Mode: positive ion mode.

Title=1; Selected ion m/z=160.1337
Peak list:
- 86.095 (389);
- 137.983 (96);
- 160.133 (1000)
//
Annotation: The ion is C8H18NO2+. This scan alone may not settle the call. Retention 2.2 min.

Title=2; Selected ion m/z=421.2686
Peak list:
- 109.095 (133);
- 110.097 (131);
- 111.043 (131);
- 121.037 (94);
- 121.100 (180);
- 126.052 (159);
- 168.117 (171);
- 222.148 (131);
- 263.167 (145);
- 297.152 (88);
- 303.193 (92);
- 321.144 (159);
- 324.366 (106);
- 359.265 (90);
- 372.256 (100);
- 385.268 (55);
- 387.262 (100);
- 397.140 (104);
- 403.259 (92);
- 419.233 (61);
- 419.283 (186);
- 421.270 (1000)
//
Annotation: Losses from the precursor: H2O to 403.259. Small ions: 110.097 C7H12N+. Retention 5.5 min.

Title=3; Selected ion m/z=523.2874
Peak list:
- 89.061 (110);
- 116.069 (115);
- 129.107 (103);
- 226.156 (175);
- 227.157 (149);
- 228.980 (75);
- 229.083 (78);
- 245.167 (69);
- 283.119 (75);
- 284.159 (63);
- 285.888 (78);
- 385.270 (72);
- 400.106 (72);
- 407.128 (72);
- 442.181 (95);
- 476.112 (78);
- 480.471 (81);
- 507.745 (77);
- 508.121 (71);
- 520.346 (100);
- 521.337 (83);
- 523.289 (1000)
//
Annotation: Small ions: 116.069 C5H10NO2+, 89.061 C4H9O2+. Retention 2.0 min.

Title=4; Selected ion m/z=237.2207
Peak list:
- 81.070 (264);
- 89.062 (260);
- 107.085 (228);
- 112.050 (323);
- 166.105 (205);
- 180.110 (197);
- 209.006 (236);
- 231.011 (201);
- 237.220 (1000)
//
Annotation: Likely formula C16H28O ([M+H]+, ion C16H29O+). Retention 1.5 min.

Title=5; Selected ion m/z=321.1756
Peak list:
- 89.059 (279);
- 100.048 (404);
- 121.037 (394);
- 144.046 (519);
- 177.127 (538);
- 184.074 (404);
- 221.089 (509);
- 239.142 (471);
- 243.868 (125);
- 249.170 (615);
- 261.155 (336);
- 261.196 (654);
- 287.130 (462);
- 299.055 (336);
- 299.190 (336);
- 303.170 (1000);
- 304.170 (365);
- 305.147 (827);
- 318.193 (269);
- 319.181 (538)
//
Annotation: Losses from the precursor: C2H4O2 to 261.155. Small ions: 89.059 C4H9O2+. Retention 3.6 min.

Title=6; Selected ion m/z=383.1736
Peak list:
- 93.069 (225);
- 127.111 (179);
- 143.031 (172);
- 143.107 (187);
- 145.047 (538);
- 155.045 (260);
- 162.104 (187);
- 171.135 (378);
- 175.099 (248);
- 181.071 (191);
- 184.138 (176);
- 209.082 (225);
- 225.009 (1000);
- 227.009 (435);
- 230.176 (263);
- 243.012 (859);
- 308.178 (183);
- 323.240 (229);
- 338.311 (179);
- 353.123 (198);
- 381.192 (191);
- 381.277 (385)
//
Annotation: Small ions: 143.107 C8H15O2+, 93.069 C7H9+. Retention 5.0 min.

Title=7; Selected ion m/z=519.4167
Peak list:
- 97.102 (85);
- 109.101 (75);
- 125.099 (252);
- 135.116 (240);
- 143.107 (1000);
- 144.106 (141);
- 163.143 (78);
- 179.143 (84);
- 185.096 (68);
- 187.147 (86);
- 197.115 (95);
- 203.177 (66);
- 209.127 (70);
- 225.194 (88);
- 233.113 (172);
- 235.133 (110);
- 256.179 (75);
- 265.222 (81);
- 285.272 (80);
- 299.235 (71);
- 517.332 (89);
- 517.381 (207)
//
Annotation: Small ions: 109.101 C8H13+, 97.102 C7H13+. Retention 8.8 min.

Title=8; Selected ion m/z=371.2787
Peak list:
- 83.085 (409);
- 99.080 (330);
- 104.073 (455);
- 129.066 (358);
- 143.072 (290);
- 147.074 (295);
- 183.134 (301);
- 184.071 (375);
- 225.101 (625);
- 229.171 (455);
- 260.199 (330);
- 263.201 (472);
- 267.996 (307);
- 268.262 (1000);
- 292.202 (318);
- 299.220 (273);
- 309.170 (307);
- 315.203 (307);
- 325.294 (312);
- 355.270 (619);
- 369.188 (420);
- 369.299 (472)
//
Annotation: Small ions: 83.085 C6H11+. Retention 5.8 min.

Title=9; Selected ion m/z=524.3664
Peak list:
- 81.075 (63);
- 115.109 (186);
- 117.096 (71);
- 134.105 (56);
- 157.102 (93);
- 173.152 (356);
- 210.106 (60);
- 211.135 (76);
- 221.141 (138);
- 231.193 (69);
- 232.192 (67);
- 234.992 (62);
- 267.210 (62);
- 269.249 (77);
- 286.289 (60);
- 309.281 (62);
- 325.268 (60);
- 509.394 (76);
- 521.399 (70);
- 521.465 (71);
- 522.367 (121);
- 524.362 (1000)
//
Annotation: Small ions: 157.102 C12H13+. Retention 8.3 min.

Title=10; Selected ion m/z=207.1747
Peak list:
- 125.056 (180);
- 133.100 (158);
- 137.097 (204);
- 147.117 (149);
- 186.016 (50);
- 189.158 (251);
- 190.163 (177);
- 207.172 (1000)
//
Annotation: The ion is C14H23O+. Retention 5.1 min.

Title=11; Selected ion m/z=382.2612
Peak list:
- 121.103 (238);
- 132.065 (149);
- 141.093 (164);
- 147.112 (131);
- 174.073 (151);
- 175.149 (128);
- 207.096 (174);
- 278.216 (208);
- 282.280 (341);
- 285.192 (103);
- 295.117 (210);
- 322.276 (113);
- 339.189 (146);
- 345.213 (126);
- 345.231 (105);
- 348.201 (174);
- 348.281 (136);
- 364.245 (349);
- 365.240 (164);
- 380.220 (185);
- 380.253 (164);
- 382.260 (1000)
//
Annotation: Small ions: 147.112 C6H15N2O2+, 132.065 C5H10NO3+. Retention 5.5 min.

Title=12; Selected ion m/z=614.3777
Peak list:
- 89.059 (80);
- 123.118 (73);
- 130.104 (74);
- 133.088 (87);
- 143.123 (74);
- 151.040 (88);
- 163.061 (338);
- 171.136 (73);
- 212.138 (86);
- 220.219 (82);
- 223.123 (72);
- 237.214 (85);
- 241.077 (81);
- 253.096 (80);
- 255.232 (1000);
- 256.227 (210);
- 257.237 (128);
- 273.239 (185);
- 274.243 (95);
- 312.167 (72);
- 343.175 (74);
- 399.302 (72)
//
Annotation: Ion formula probably C28H56NO13+. This ion alone may not settle the call. (p = 0.65). Retention 4.5 min.
Fragment ions: m/z 89.059 C4H9O2+ | m/z 151.040 C8H7O3+ | m/z 255.232 C16H31O2+ | m/z 256.227 C15H30NO2+ | m/z 312.167 C12H26NO8+

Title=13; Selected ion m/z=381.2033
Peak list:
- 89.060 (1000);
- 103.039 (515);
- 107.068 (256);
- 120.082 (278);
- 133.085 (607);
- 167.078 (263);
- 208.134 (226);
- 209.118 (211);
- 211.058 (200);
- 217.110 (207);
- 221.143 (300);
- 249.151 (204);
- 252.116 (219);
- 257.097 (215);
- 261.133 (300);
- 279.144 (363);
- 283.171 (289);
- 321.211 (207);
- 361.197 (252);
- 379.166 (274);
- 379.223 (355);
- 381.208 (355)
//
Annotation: Losses from the precursor: HF to 361.197. Small ions: 103.039 C4H7O3+, 89.060 C4H9O2+. Retention 3.1 min.

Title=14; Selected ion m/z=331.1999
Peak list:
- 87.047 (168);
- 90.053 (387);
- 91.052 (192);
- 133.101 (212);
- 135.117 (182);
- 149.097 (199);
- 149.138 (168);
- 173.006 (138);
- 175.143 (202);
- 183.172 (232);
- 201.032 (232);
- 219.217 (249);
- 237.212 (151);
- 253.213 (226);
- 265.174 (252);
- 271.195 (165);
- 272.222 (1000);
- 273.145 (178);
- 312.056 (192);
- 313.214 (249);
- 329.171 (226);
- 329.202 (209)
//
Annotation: Small ions: 149.097 C10H13O+, 135.117 C10H15+, 133.101 C10H13+. Retention 5.7 min.

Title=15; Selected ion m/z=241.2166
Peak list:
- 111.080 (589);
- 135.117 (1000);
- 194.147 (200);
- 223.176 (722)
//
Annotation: Ion formula probably C15H29O2+. Retention 4.2 min.

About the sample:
Organism: Homo sapiens
MS platform: maXis
Preparation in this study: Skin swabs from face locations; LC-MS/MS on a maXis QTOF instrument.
Time: day 14, 0 hours after use
Material: facial skin swab
Treatment: Colgate facial cleanser
Dataset: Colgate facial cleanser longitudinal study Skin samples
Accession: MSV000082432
